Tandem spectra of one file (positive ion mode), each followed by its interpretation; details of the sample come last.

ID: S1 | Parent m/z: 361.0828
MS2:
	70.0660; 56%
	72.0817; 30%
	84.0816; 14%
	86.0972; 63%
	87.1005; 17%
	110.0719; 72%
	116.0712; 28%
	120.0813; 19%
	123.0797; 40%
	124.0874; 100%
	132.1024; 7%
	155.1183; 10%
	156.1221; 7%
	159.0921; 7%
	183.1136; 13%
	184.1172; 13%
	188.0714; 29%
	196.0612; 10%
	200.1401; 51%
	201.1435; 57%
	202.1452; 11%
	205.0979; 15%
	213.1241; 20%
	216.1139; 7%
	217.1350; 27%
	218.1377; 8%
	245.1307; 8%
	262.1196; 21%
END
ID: Small ions: 159.0921 C10H11N2+, 124.0874 C6H10N3+, 120.0813 C8H10N+, 116.0712 C5H10NO2+, 86.0972 C5H12N+, 84.0816 C5H10N+, 72.0817 C4H10N+, 70.0660 C4H8N+. Often a marker: 120.0813 (phenylalanine immonium), 86.0972 (leucine or isoleucine immonium), 70.0660 (proline immonium); isomers are possible. It comes off at 9.2 min.

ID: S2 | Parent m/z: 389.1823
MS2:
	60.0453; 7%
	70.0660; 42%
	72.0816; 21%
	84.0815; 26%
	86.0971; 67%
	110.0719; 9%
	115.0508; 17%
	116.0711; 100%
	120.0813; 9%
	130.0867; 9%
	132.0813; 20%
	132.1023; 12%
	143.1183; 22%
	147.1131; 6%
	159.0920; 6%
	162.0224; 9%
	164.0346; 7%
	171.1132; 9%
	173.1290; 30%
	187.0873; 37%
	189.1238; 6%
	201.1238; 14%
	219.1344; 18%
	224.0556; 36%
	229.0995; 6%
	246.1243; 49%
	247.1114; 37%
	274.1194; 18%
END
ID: Likely NC(CO)C(=O)NC(Cc1c[nH]c2ccccc12)C(=O)N1CCCC1C(=O)O or a close isomer (C19H24N4O5, [M+H]+). Estimated probability 0.72. It comes off at 9.2 min.
Peak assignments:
- 60.0453 = C2H6NO+
- 70.0660 = C4H8N+
- 72.0816 = C4H10N+
- 84.0815 = C5H10N+
- 86.0971 = C5H12N+
- 110.0719 = C5H8N3+
- 115.0508 = C4H7N2O2+
- 116.0711 = C5H10NO2+
- 120.0813 = C8H10N+
- 130.0867 = C6H12NO2+
- 132.0813 = C9H10N+
- 132.1023 = C6H14NO2+
- 143.1183 = C7H15N2O+
- 147.1131 = C6H15N2O2+
- 159.0920 = C10H11N2+
- 164.0346 = C8H6NO3+
- 171.1132 = C8H15N2O2+
- 173.1290 = C8H17N2O2+
- 187.0873 = C11H11N2O+
- 189.1238 = C8H17N2O3+
- 201.1238 = C9H17N2O3+
- 219.1344 = C9H19N2O4+
- 224.0556 = C10H10NO5+
- 229.0995 = C13H13N2O2+
- 246.1243 = C13H16N3O2+
- 247.1114 = C16H13N3+•
- 274.1194 = C14H16N3O3+
Ranked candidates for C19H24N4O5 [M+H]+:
- NC(CO)C(=O)NC(Cc1c[nH]c2ccccc12)C(=O)N1CCCC1C(=O)O: 72%
- something else: 28%

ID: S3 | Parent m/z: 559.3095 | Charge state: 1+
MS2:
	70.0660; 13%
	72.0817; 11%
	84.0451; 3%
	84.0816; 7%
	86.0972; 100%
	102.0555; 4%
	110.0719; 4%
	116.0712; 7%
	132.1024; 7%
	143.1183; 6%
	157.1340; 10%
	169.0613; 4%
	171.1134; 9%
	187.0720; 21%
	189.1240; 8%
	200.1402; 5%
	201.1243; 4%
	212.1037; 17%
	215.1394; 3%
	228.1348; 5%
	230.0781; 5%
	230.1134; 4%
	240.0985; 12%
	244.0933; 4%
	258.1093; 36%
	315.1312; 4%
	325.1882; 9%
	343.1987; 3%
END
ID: Tentative composition C24H43N6O9+. Another ion of the same compound would help confirm this. Estimated probability 0.58. It comes off at 9.3 min.
Peak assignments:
- 70.0660 = C4H8N+
- 72.0817 = C4H10N+
- 84.0816 = C5H10N+
- 86.0972 = C5H12N+
- 110.0719 = C5H8N3+
- 116.0712 = C5H10NO2+
- 132.1024 = C6H14NO2+
- 143.1183 = C7H15N2O+
- 157.1340 = C8H17N2O+
- 169.0613 = C7H9N2O3+
- 171.1134 = C8H15N2O2+
- 187.0720 = C7H11N2O4+
- 189.1240 = C8H17N2O3+
- 200.1402 = C9H18N3O2+
- 201.1243 = C9H17N2O3+
- 212.1037 = C9H14N3O3+
- 228.1348 = C10H18N3O3+
- 230.0781 = C8H12N3O5+
- 240.0985 = C10H14N3O4+
- 244.0933 = C9H14N3O5+
- 258.1093 = C10H16N3O5+
- 315.1312 = C12H19N4O6+

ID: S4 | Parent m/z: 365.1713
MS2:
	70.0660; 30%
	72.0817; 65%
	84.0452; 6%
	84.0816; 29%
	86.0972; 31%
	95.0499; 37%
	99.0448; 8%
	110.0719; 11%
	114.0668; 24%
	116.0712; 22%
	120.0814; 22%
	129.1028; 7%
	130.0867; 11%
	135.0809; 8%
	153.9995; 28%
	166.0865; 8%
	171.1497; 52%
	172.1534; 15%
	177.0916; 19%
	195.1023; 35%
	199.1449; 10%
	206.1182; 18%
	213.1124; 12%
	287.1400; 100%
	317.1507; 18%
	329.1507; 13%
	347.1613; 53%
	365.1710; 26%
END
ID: Tentative composition C18H25N2O6+. Estimated probability 0.83. It comes off at 9.3 min.
Peak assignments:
- 70.0660 = C4H8N+
- 72.0817 = C4H10N+
- 84.0452 = C4H6NO+
- 84.0816 = C5H10N+
- 86.0972 = C5H12N+
- 95.0499 = C6H7O+
- 99.0448 = C5H7O2+
- 116.0712 = C5H10NO2+
- 120.0814 = C8H10N+
- 129.1028 = C6H13N2O+
- 130.0867 = C6H12NO2+
- 135.0809 = C9H11O+
- 166.0865 = C9H12NO2+
- 171.1497 = C9H19N2O+
- 177.0916 = C11H13O2+
- 195.1023 = C11H15O3+
- 199.1449 = C10H19N2O2+
- 206.1182 = C12H16NO2+
- 213.1124 = C11H17O4+
- 287.1400 = C16H19N2O3+ loss of C2H6O3
- 317.1507 = C17H21N2O4+ loss of CH4O2
- 329.1507 = C18H21N2O4+ loss of 2 H2O
- 347.1613 = C18H23N2O5+ loss of H2O
- 365.1710 = C18H25N2O6+ (precursor)

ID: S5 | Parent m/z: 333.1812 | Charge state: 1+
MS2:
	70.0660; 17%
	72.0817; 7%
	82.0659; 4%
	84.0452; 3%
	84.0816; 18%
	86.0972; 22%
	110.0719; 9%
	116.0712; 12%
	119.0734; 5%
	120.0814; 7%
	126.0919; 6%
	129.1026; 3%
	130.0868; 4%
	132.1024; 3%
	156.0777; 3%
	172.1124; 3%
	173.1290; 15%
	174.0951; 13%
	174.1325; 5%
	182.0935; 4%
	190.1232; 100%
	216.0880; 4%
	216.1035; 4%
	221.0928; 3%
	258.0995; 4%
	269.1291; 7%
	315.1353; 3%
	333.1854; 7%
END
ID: C18H25N2O4+; most likely C18H24N2O4 as [M+H]+. No structure assigned. Class: Carboxylic acids and derivatives. Estimated probability 0.89. It comes off at 9.3 min.
Peak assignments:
- 70.0660 = C4H8N+
- 72.0817 = C4H10N+
- 84.0816 = C5H10N+
- 86.0972 = C5H12N+
- 116.0712 = C5H10NO2+
- 120.0814 = C8H10N+
- 126.0919 = C7H12NO+
- 130.0868 = C6H12NO2+
- 173.1290 = C8H17N2O2+
- 190.1232 = C12H16NO+
- 269.1291 = C16H17N2O2+ loss of C2H8O2
- 333.1854 = C18H25N2O4+ (precursor)

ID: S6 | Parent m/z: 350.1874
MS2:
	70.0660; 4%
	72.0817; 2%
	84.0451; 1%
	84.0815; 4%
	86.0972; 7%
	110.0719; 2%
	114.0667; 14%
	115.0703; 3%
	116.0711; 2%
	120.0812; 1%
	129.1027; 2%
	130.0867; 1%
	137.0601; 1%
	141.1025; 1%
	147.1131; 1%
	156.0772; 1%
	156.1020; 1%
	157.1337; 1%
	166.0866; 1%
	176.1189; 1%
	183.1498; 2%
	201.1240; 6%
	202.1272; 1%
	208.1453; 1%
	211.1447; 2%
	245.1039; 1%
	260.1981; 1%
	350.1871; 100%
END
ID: Small ions: 147.1131 C6H15N2O2+, 120.0812 C8H10N+, 116.0711 C5H10NO2+, 114.0667 C4H8N3O+, 86.0972 C5H12N+, 84.0815 C5H10N+, 72.0817 C4H10N+, 70.0660 C4H8N+. Often a marker: 86.0972 (leucine or isoleucine immonium), 84.0815 (lysine or pipecolate immonium), 70.0660 (proline immonium); isomers are possible. It comes off at 9.3 min.

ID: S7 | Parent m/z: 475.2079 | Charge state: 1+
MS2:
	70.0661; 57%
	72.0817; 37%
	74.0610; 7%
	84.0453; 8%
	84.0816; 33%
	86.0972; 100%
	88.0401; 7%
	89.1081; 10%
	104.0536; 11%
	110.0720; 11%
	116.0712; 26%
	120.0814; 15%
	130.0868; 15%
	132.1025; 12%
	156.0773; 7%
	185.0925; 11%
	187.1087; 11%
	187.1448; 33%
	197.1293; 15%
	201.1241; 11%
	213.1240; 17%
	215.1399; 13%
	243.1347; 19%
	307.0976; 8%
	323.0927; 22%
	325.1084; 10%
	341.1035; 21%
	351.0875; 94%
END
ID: Small ions: 156.0773 C6H10N3O2+, 120.0814 C8H10N+, 116.0712 C5H10NO2+, 89.1081 C4H13N2+, 88.0401 C3H6NO2+, 86.0972 C5H12N+, 84.0816 C5H10N+, 84.0453 C4H6NO+, 74.0610 C3H8NO+, 72.0817 C4H10N+, 70.0661 C4H8N+. Often a marker: 120.0814 (phenylalanine immonium), 86.0972 (leucine or isoleucine immonium), 84.0816 (lysine or pipecolate immonium); isomers are possible. It comes off at 9.4 min.

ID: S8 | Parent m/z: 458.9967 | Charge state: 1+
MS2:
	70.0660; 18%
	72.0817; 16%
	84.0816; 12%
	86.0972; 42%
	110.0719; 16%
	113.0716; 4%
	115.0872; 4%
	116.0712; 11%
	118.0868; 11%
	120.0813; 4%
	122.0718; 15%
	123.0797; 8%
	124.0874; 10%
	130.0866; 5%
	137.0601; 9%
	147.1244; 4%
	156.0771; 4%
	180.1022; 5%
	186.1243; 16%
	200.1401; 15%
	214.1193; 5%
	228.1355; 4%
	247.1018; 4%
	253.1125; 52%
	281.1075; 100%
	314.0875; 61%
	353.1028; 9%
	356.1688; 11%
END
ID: Small ions: 124.0874 C6H10N3+, 122.0718 C6H8N3+, 118.0868 C5H12NO2+, 116.0712 C5H10NO2+, 86.0972 C5H12N+, 84.0816 C5H10N+, 72.0817 C4H10N+, 70.0660 C4H8N+. Often a marker: 86.0972 (leucine or isoleucine immonium), 70.0660 (proline immonium); isomers are possible. It comes off at 9.4 min.

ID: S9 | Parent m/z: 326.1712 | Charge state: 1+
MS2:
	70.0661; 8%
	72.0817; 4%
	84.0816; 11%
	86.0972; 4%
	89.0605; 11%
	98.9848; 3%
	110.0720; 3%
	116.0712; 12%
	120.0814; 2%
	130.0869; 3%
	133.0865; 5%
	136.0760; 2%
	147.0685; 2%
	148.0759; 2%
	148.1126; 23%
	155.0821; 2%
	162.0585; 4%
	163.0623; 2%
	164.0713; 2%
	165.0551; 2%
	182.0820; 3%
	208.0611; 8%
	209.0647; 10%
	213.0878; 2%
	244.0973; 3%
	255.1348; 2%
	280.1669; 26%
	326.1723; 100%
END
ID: C15H24N3O5+; most likely C15H23N3O5 as [M+H]+. No structure assigned. A better scan would help confirm this. Estimated probability 0.82. It comes off at 9.5 min.
Peak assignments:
- 70.0661 = C4H8N+
- 72.0817 = C4H10N+
- 84.0816 = C5H10N+
- 86.0972 = C5H12N+
- 89.0605 = C4H9O2+
- 110.0720 = C5H8N3+
- 116.0712 = C5H10NO2+
- 120.0814 = C8H10N+
- 130.0869 = C6H12NO2+
- 133.0865 = C6H13O3+
- 136.0760 = C8H10NO+
- 148.0759 = C9H10NO+
- 148.1126 = C10H14N+
- 155.0821 = C7H11N2O2+
- 164.0713 = C9H10NO2+
- 165.0551 = C9H9O3+
- 182.0820 = C9H12NO3+
- 208.0611 = C10H10NO4+
- 213.0878 = C9H13N2O4+
- 244.0973 = C14H14NO3+ loss of CH10N2O2
- 255.1348 = C12H19N2O4+ loss of C3H5NO
- 280.1669 = C14H22N3O3+ loss of CH2O2
- 326.1723 = C15H24N3O5+ (precursor)

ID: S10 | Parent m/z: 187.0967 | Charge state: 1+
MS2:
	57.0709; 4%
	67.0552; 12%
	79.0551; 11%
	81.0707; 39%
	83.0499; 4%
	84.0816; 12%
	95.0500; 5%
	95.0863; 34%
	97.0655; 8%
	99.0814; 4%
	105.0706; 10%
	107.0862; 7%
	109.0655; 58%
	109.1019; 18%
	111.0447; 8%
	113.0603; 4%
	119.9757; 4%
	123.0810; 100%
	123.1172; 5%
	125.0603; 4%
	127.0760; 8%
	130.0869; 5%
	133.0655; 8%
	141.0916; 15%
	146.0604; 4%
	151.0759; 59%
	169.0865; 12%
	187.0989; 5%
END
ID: Precursor loses H2O to 169.0865, 2 H2O to 151.0759, CH2O2 to 141.0916, CH2O2 + H2O to 123.0810. Small ions: 127.0760 C7H11O2+, 111.0447 C6H7O2+, 109.1019 C8H13+, 109.0655 C7H9O+, 107.0862 C8H11+, 97.0655 C6H9O+, 95.0863 C7H11+, 84.0816 C5H10N+, 81.0707 C6H9+, 79.0551 C6H7+, 67.0552 C5H7+. It comes off at 9.6 min.

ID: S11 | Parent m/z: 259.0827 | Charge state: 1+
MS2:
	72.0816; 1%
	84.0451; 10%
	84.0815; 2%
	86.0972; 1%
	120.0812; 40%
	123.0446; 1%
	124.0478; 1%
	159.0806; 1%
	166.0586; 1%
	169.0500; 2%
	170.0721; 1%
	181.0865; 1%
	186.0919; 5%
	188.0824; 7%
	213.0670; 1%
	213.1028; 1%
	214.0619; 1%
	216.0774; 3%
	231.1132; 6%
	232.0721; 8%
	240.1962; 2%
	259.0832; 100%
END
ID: Precursor loses HCN to 232.0721. Small ions: 120.0812 C8H10N+, 84.0451 C4H6NO+. Often a marker: 120.0812 (phenylalanine immonium), 84.0451 (glutamate or glutamine fragment); isomers are possible. Ranked ion formulas (unconfirmed): C12H11N4O3+ (70% of fragment height). It comes off at 9.6 min.

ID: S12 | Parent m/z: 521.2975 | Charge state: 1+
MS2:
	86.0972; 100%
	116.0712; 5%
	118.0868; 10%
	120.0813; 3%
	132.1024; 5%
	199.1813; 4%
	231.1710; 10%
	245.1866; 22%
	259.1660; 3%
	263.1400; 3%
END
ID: Tentative composition C26H41N4O7+. Estimated probability 0.51. It comes off at 9.6 min.
Peak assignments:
- 86.0972 = C5H12N+
- 116.0712 = C5H10NO2+
- 118.0868 = C5H12NO2+
- 132.1024 = C6H14NO2+
- 199.1813 = C11H23N2O+
- 231.1710 = C11H23N2O3+
- 245.1866 = C12H25N2O3+

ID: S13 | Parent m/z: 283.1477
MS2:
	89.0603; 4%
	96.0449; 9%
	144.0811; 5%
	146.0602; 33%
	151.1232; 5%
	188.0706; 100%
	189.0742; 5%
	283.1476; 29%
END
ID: Small ions: 96.0449 C5H6NO+. Ranked ion formulas (unconfirmed): C14H23N2O2S+ (58% of fragment height). It comes off at 9.6 min.

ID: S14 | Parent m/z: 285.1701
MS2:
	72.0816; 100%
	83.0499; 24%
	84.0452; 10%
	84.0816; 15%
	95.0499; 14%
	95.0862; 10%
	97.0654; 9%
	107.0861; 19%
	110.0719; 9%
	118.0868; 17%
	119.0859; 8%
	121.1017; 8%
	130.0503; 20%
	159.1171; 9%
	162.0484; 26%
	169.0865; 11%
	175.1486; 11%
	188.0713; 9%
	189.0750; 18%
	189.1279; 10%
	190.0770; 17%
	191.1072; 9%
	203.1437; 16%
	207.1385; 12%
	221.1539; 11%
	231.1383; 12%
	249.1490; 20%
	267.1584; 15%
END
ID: Precursor loses 2 H2O to 249.1490, 3 H2O to 231.1383, CH2O2 + H2O to 221.1539. Small ions: 121.1017 C9H13+, 119.0859 C9H11+, 118.0868 C5H12NO2+, 107.0861 C8H11+, 97.0654 C6H9O+, 95.0862 C7H11+, 95.0499 C6H7O+, 84.0816 C5H10N+, 84.0452 C4H6NO+, 83.0499 C5H7O+, 72.0816 C4H10N+. It comes off at 9.7 min.

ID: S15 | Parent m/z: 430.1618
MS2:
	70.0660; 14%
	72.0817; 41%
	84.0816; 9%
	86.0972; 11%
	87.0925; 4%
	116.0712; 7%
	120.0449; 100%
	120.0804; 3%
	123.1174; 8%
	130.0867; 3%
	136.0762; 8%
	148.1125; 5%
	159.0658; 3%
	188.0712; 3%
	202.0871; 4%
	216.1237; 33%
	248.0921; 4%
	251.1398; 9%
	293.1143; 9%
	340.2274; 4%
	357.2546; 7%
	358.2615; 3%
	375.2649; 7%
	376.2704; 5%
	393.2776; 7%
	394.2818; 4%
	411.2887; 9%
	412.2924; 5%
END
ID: Small ions: 148.1125 C10H14N+, 123.1174 C9H15+, 116.0712 C5H10NO2+, 86.0972 C5H12N+, 84.0816 C5H10N+, 72.0817 C4H10N+, 70.0660 C4H8N+. Ranked ion formulas (unconfirmed): C21H24N3O7+ (74% of fragment height). It comes off at 9.7 min.

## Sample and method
Source: Mus musculus
Acquired on: Q-Exactive
Study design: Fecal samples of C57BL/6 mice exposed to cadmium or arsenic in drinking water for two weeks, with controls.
Run details: strain: C57BL/6; medium: drinking water; method: nanoLC Q-Exactive positive DDA; material: feces; time: 2 weeks exposure
Dataset: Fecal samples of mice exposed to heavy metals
